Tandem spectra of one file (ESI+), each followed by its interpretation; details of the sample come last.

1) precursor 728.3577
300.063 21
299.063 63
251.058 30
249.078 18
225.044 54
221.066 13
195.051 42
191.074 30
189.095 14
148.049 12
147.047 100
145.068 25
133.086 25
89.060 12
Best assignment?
Likely siloxane background ion. A better scan would help confirm this. (p = 0.93). RT 6.1 min.

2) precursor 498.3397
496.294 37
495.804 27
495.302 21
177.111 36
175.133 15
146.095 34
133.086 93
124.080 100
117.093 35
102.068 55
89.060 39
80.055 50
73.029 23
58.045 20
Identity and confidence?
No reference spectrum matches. Formula: undetermined. Fragments with one fitting formula: 89.060 C4H9O2+. Often a marker: 89.060 (polyethylene glycol unit); isomers are possible. RT 6.1 min.

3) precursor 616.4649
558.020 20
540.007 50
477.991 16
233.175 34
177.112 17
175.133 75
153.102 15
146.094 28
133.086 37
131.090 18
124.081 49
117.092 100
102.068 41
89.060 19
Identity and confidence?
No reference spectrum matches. Formula: undetermined. RT 6.1 min.

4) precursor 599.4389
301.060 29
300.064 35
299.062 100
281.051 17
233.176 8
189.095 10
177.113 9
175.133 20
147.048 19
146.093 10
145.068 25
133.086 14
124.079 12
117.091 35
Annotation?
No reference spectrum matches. Formula: undetermined. Fragments with one fitting formula: 117.091 C6H13O2+. RT 6.2 min.

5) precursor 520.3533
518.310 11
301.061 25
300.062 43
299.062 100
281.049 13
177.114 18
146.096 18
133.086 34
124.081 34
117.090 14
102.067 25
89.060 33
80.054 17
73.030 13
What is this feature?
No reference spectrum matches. Formula: undetermined. Fragments with one fitting formula: 146.096 C10H12N+, 89.060 C4H9O2+. Often a marker: 89.060 (polyethylene glycol unit); isomers are possible. RT 6.2 min.

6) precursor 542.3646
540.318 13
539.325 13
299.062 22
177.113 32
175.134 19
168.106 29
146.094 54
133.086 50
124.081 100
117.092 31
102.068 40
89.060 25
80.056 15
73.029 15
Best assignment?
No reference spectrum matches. Formula: undetermined. Fragments with one fitting formula: 117.092 C6H13O2+, 73.029 C3H5O2+. RT 6.2 min.

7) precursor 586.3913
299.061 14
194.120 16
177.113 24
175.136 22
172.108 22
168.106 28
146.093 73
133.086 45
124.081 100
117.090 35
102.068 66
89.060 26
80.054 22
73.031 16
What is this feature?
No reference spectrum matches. Formula: undetermined. Fragments with one fitting formula: 172.108 C7H14N3O2+, 89.060 C4H9O2+. Often a marker: 89.060 (polyethylene glycol unit); isomers are possible. RT 6.2 min.

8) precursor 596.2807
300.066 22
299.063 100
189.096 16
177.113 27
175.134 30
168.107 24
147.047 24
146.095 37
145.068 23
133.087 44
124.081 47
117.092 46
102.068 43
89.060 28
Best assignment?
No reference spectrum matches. Formula: undetermined. Fragments with one fitting formula: 89.060 C4H9O2+. Often a marker: 89.060 (polyethylene glycol unit); isomers are possible. RT 6.2 min.

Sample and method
Source given for the study: food metagenome
Acquired on: maXis
Sample: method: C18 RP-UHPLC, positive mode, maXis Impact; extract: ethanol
Data set: GFOP - Food - Plate8 normalLQ
MassIVE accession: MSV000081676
